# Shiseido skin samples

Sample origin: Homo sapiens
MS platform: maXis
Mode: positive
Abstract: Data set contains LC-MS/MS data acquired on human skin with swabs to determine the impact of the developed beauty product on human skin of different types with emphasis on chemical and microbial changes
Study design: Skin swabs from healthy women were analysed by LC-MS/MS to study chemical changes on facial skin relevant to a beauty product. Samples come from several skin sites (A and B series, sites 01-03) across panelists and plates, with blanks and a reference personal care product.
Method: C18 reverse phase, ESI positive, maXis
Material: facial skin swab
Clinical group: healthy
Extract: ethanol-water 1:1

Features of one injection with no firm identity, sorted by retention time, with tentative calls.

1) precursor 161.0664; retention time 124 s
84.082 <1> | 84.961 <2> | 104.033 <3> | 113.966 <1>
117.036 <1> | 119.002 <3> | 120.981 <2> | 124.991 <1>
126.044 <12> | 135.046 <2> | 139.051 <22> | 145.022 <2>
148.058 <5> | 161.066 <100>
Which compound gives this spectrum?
Small ions: 104.033 C3H6NO3+.

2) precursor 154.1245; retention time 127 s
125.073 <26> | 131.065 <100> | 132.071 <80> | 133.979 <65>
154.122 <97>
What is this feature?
Best ion formula, uncertain: C9H16NO+. Possibly formed in the source.

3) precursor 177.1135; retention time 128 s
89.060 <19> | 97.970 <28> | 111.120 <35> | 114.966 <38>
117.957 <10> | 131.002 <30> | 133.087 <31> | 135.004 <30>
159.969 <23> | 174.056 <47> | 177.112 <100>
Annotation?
Best ion formula, uncertain: C8H17O4+. Possibly formed in the source.

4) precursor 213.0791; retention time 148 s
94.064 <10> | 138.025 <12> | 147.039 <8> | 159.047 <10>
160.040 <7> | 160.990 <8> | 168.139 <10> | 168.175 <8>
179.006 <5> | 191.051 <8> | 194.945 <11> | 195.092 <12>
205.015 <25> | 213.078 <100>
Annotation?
Precursor loses 3 H2O to 159.047.

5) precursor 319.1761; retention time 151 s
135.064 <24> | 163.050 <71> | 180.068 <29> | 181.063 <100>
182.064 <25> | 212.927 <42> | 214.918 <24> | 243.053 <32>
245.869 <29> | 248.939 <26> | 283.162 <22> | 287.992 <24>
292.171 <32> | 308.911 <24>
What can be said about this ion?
Best ion formula, uncertain: C13H28NaO7+. This ion alone may not settle the call.

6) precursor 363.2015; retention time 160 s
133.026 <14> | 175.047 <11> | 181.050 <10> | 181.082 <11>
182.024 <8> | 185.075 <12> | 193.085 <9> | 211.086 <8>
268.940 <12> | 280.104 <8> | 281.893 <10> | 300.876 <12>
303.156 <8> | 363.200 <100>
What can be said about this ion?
Best ion formula, uncertain: C15H32NaO8+. This ion alone may not settle the call.

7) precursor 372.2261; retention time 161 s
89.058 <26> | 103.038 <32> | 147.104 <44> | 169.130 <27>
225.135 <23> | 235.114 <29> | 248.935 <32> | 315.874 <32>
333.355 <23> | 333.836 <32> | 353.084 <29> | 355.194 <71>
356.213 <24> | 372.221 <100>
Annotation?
Small ions: 103.038 C4H7O3+, 89.058 C4H9O2+. Possible markers: 89.058 (polyethylene glycol unit).

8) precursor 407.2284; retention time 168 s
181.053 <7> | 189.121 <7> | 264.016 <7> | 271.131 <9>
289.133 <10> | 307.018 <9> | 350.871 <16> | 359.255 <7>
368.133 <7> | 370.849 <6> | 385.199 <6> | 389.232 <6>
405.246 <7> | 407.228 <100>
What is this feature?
Best ion formula, uncertain: C17H36NaO9+. This ion alone may not settle the call.

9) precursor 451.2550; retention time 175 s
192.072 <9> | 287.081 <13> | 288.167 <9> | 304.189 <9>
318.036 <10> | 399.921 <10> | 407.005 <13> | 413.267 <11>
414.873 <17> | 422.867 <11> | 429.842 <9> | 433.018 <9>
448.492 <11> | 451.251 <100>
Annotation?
Composition C19H40NaO10+; not identified further. This ion alone may not settle the call.

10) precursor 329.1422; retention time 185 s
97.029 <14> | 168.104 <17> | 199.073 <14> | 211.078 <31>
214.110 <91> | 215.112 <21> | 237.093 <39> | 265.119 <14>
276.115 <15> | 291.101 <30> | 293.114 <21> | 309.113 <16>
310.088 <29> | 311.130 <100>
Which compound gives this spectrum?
Best ion formula, uncertain: C19H21O5+. A better scan would help confirm this.

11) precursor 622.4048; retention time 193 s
89.062 <3> | 103.075 <11> C5H11O2+ | 117.092 <1> C6H13O2+ | 133.085 <4> C6H13O3+
133.176 <1> | 147.101 <6> C7H15O3+ | 177.113 <7> C8H17O4+ | 364.838 <1>
429.355 <1> C25H49O5+ | 493.235 <1> | 524.287 <2> | 605.378 <17> C27H57O14+ loss of NH3
606.375 <7> C26H56NO14+ loss of CH4 | 622.402 <100> C27H60NO14+ precursor
Best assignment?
Best ion formula, uncertain: C27H60NO14+. (p = 0.75)

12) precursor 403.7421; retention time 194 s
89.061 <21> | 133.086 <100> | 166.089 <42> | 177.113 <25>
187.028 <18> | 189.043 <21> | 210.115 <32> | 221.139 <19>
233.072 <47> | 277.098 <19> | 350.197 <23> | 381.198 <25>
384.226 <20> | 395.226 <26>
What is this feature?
Small ions: 89.061 C4H9O2+. Possible markers: 89.061 (polyethylene glycol unit).

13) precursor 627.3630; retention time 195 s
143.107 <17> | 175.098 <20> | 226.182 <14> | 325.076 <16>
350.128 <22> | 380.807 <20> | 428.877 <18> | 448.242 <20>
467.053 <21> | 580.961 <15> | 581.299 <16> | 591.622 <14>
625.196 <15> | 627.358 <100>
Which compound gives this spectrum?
Best ion formula, uncertain: C27H56NaO14+. This ion alone may not settle the call. Some main peaks are unassigned, so the spectrum may be mixed.

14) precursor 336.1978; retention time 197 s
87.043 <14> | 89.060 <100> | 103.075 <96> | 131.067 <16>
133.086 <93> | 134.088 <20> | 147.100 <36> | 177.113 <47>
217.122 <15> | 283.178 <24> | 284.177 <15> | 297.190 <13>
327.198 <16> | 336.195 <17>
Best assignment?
Small ions: 89.060 C4H9O2+, 87.043 C4H7O2+. Possible markers: 89.060 (polyethylene glycol unit).

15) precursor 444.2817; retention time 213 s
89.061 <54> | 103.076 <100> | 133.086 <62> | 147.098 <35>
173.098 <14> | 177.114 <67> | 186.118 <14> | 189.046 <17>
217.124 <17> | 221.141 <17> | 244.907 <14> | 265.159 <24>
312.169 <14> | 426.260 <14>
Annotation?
Small ions: 89.061 C4H9O2+. Possible markers: 89.061 (polyethylene glycol unit).
